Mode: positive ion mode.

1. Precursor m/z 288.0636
> 185.0378 100 <C7H9N2O2S+>
> 124.0401 85 <C6H6NO2+>
> 139.0328 73 <C6H7N2S+>
> 167.0283 50 <C7H7N2OS+>
> 242.0605 47 <C9H12N3O3S+ loss of CH2O2>
> 196.0043 37
> 196.0553 35
> 225.0311 35
> 125.0410 21
> 150.0017 16 <C7H4NOS+>
> 186.0386 15
> 179.0255 15
> 243.0624 14
> 197.0085 12
> 244.0563 11
> 129.1144 10
> 187.0328 10
> 109.0316 10 <C3H9O2S+>
> 141.0069 9
> 169.0194 9
> 151.0011 9
> 111.0590 9
> 84.0049 8
> 129.9980 8
> 111.9848 8 <C4H2NOS+>
> 142.0376 8
> 107.0353 8
> 166.0533 8
> 168.0165 8
> 241.9828 7
> 116.1363 7
> 197.0555 7 <C8H9N2O4+ loss of C2H5NOS>
> 244.1341 7
> 80.0506 7
> 110.0712 7 <C5H8N3+>
> 115.0859 7 <C5H11N2O+>
Interpretation: Best ion formula, uncertain: C10H14N3O5S+. This scan alone may not settle the call. Confidence 0.53. Eluted at 55 s.

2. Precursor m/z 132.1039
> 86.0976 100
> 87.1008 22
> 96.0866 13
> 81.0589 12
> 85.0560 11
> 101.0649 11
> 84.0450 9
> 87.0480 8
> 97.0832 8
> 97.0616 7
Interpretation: Losses from the precursor: CH2O2 to 86.0976. Eluted at 31 s.

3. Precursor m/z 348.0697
> 136.0619 100 <C5H6N5+ protonated adenine>
> 137.0606 14
> 175.1185 12
Interpretation: [M+H]+ of C10H14N5O7P, probably adenosine 5'-monophosphate, Nc1ncnc2c1ncn2C1OC(COP(=O)(O)O)C(O)C1O. Confidence 0.76. Eluted at 27 s.
Candidates for C10H14N5O7P [M+H]+, with the chance of each: 0.76 adenosine 5'-monophosphate, Nc1ncnc2c1ncn2C1OC(COP(=O)(O)O)C(O)C1O; 0.05 2'-Adenylic acid, Nc1ncnc2c1ncn2C1OC(CO)C(O)C1OP(=O)(O)O; 0.04 3'-AMP, Nc1ncnc2c1ncn2C1OC(CO)C(OP(=O)(O)O)C1O; 0.03 7-(5-O-phosphono-ribofuranosyl)-7H-purin-2-amine, N=c1nc2ncn(C3OC(COP(=O)(O)O)C(O)C3O)c2c[nH]1; 0.12 not listed

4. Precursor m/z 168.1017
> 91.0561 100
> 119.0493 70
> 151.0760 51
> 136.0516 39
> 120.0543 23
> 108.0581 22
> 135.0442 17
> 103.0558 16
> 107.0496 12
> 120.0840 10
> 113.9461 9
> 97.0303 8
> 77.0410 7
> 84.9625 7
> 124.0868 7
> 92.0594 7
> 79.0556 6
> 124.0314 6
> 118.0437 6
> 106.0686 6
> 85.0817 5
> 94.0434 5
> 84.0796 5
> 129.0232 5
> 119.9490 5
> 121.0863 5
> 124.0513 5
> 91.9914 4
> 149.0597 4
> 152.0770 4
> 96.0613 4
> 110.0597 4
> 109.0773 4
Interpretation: Composition C9H14NO2+; not identified further. This scan alone may not settle the call. Eluted at 64 s.

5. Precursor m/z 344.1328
> 136.0746 100 <C8H10NO+>
> 280.1180 98 <C14H18NO5+ loss of CH2O2 + H2O>
> 165.0543 79 <C9H9O3+>
> 123.0430 72 <C7H7O2+>
> 308.1111 62 <C15H18NO6+ loss of 2 H2O>
> 148.0744 60
> 119.0508 58
> 326.1212 43 <C15H20NO7+ loss of H2O>
> 147.0430 36 <C9H7O2+>
> 182.0807 31 <C9H12NO3+>
> 148.0472 24
> 262.1054 19
> 161.0664 18
> 121.0661 17
> 178.0821 15
> 160.0786 15
> 184.9646 15
> 194.0797 15
> 144.0637 14
> 220.0964 13 <C12H14NO3+>
> 260.0877 13 <C11H16O7+•>
> 166.0520 13
> 112.0415 12
> 149.0753 12
> 281.1232 12
> 126.0547 11 <C6H8NO2+>
> 219.0910 11
> 145.0644 11 <C10H9O+>
> 214.0898 10
> 95.0556 10
> 202.9786 10
> 97.0538 10
> 103.0595 10
> 143.0527 10
> 172.0758 10 <C11H10NO+>
> 97.0381 9
Interpretation: Likely N-Fructosyl tyrosine, O=C(O)C(Cc1ccc(O)cc1)NCC1(O)OC(CO)C(O)C1O or a close isomer (C15H21NO8, [M+H]+). Class: Carboxylic acids and derivatives. Confidence 0.78. Eluted at 39 s.
Candidates for C15H21NO8 [M+H]+, with the chance of each: 0.16 N-(1-deoxy-fructopyranos-1-yl)-tyrosine betaine, O=C(O)C(Cc1ccc(O)cc1)NCC1(O)OCC(O)C(O)C1O; 0.16 N-Fructosyl tyrosine, O=C(O)C(Cc1ccc(O)cc1)NCC1(O)OC(CO)C(O)C1O; 0.04 O=C(O)C(Cc1ccc(O)cc1)NCC(=O)C(O)C(O)C(O)CO; 0.64 not listed

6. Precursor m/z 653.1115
> 152.0562 100
> 136.0617 93 <C5H6N5+>
> 112.0514 40
> 306.0461 36
> 542.0674 34
> 348.0689 26
> 622.0313 23
> 308.1992 22
> 137.0685 22
> 346.0540 18
> 268.1002 18
> 251.0923 14
> 204.9785 13
> 306.1742 12
> 623.0334 12
> 135.0296 12
> 232.0986 12
> 166.0764 12
> 291.0018 12
> 310.0049 12
> 385.0418 11
> 288.0404 11
> 113.0459 11
> 204.0912 10 <C5H20NO3P2+>
> 300.9972 10
> 350.0821 10
> 540.8048 10
> 299.2026 10
> 250.0868 10
> 465.2245 10
> 250.9348 10
> 346.9751 10
> 555.1315 10
> 98.0337 9
> 308.9765 9
> 317.0178 9
Interpretation: Best ion formula, uncertain: C19H27N8O14P2+. Confidence 0.58. Eluted at 57 s.
Candidates for C19H26N8O14P2 [M+H]+, with the chance of each: 0.30 Nc1ccn(C2OC(COP(=O)(O)O)C(OP(=O)(O)OCC3OC(n4cnc5c(=O)[nH]c(N)nc54)CC3O)C2O)c(=O)n1; 0.07 Nc1ccn(C2OC(COP(=O)(O)OC3C(CO)OC(n4cnc5c(N)ncnc54)C3O)C(OP(=O)(O)O)C2O)c(=O)n1; 0.63 not listed

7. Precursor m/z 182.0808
> 91.0555 100
> 123.0447 80 <C7H7O2+ loss of C2H5NO>
> 95.0497 79 <C6H7O+ loss of C3H5NO2>
> 119.0498 66 <C8H7O+ loss of CH5NO2>
> 136.0753 63 <C8H10NO+ loss of CH2O2>
> 108.0601 28
> 107.0503 22
> 120.0577 17 <C8H8O+•>
> 109.0625 12
> 147.0414 12
> 97.9679 12
> 94.0665 11
> 103.0545 11 <C8H7+ loss of CH5NO3>
> 121.0673 11
> 85.0359 11
> 104.0530 10
> 143.0180 10
> 92.0611 10
> 110.0409 10
> 111.0297 10
> 116.9718 9
> 124.0469 9
> 112.9529 9
> 111.9724 9
> 118.0644 9 <C8H8N+ loss of CH2O2 + H2O>
> 119.0904 9
> 137.0783 9
> 88.9430 9
> 91.0879 9
> 99.0423 8
> 138.0582 8
> 90.9475 8
> 117.0648 8
> 99.0007 7
> 144.0900 7
> 81.0321 7
Interpretation: Composition C9H12NO3+; not identified further. This scan alone may not settle the call. Confidence 0.98. Eluted at 48 s.

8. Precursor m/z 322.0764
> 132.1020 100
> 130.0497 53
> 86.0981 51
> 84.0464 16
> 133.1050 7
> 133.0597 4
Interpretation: Best ion formula, uncertain: C11H16NO10+. The call may need more than this one scan. Eluted at 29 s.

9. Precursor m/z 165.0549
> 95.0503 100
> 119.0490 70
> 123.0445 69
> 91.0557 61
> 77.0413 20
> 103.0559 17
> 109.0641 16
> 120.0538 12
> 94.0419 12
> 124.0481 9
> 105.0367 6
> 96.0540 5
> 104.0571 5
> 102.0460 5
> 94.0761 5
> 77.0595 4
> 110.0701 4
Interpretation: Composition C9H9O3+; not identified further. This scan alone may not settle the call. Eluted at 32 s.

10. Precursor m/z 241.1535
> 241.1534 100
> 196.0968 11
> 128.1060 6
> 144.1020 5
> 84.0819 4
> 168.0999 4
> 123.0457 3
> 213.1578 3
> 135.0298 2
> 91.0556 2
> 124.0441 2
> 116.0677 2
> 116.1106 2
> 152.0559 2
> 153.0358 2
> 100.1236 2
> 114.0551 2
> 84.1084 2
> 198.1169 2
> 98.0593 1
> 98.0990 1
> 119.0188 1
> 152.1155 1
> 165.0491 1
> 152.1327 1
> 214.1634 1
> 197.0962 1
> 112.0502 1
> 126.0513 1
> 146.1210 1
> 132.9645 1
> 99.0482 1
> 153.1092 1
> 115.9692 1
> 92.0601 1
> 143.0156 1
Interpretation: Best ion formula, uncertain: C12H21N2O3+. This scan alone may not settle the call. Eluted at 65 s.

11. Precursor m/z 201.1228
> 184.0967 100 <C9H14NO3+ loss of NH3>
> 156.1016 26 <C8H14NO2+ loss of CH3NO>
> 185.1010 25
> 84.0447 21 <C4H6NO+>
> 98.0573 15
> 85.0322 11
> 97.0636 9
> 143.1083 9
> 86.0984 8
> 155.1172 8 <C8H15N2O+ loss of CH2O2>
> 199.0804 7
> 84.0805 7 <C5H10N+>
> 127.0814 6
> 98.9750 6
> 110.0959 6 <C7H12N+ loss of C2H5NO3>
> 129.1045 6
> 102.0528 5
> 164.9815 5
> 157.1203 5
> 166.0841 5
> 84.0623 5
> 112.0418 5
> 179.0369 5
> 130.0528 4
> 128.0606 4
> 176.0827 4
> 132.0513 4
Interpretation: Likely formula C9H16N2O3 ([M+H]+, ion C9H17N2O3+). Confidence 0.85. Eluted at 54 s.

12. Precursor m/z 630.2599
> 160.0968 100 <C7H14NO3+>
> 142.0856 81 <C7H12NO2+>
> 125.0597 33 <C7H9O2+>
> 129.0539 15 <C6H9O3+>
> 322.1486 15 <C13H24NO8+>
> 630.2559 11 <C25H44NO17+ precursor>
> 143.0897 9
> 304.1407 8 <C13H22NO7+>
> 85.0311 8
> 145.0489 8 <C6H9O4+>
> 161.1007 7
> 111.0452 7
> 116.0723 6
> 202.1046 6
> 112.0486 5
> 288.0637 5 <C18H10NO3+>
> 124.0784 5
Interpretation: Likely formula C25H43NO17 ([M+H]+, ion C25H44NO17+). Confidence 0.85. Eluted at 55 s.

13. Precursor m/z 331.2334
> 129.1025 100 <C6H13N2O+>
> 218.1498 55 <C9H20N3O3+>
> 84.0828 36
> 201.1227 31 <C9H17N2O3+>
> 147.1128 15 <C6H15N2O2+>
> 86.0980 11
> 242.1871 5 <C12H24N3O2+ loss of C3H7NO2>
> 219.1531 5
> 110.0631 5
> 228.1317 5
> 130.1038 4
> 260.1963 4 <C12H26N3O3+ loss of C3H5NO>
> 225.1563 4 <C7H21N4O4+>
> 202.1245 4
Interpretation: Tentatively Lys-Leu-Ala, CC(C)CC(NC(=O)C(N)CCCCN)C(=O)NC(C)C(=O)O or a related isomer (C15H30N4O4, [M+H]+). Confidence 0.51. Eluted at 58 s.

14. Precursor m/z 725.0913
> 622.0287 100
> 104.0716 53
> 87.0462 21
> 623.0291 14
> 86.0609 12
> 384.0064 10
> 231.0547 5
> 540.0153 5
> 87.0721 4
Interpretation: Small ions: 104.0716 C4H10NO2+, 86.0609 C4H8NO+. Eluted at 49 s.

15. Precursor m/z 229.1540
> 142.0858 100 <C7H12NO2+ loss of C4H9NO>
> 229.1539 79 <C11H21N2O3+ precursor>
> 114.0549 19 <C5H8NO2+>
> 98.0631 15
> 114.0924 14 <C6H12NO+>
> 170.0811 13 <C8H12NO3+ loss of C3H9N>
> 143.0873 11
> 120.0769 10
> 159.9283 10
> 118.0706 9
> 177.1371 8
> 126.9694 8
> 212.9251 8
> 110.0607 7 <C6H8NO+>
> 135.0281 7
> 184.1153 7
> 104.9901 7
> 121.0753 7 <C7H9N2+>
> 116.0701 7 <C5H10NO2+>
> 141.0961 7
> 201.1619 7
> 188.9258 6
> 103.0616 6
> 112.0924 6
> 159.9711 6
> 190.0342 6
> 141.9950 6
> 98.9750 6
> 173.9783 6
> 96.0803 6 <C6H10N+>
> 127.1016 6
> 144.1783 6
> 157.0389 6
> 201.0096 6
> 98.0987 6
> 178.0788 6
Interpretation: [M]+ of C11H21N2O3; best candidate, uncertain: Tmap, CC(C(=O)N1CCCC1C(=O)[O-])[N+](C)(C)C. This scan alone may not settle the call. Confidence 0.60. Eluted at 56 s.
Candidates for C11H20N2O3 [M]+, with the chance of each: 0.60 Tmap, CC(C(=O)N1CCCC1C(=O)[O-])[N+](C)(C)C; 0.40 not listed

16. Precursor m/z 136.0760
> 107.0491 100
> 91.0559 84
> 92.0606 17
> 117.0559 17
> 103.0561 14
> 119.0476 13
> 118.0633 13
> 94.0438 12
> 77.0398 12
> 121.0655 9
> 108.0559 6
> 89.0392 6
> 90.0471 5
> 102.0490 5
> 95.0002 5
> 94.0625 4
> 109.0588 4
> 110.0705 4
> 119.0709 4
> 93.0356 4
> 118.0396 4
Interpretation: Composition C8H10NO+; not identified further. This scan alone may not settle the call. Eluted at 37 s.

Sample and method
Species: Solanum tuberosum
MS platform: maXis Impact
Run details: method: C18 reversed-phase, positive polarity, maXis Impact; flesh color: Red; treatment: Microwaved; material: potato tuber; strain: Mountain Rose
Data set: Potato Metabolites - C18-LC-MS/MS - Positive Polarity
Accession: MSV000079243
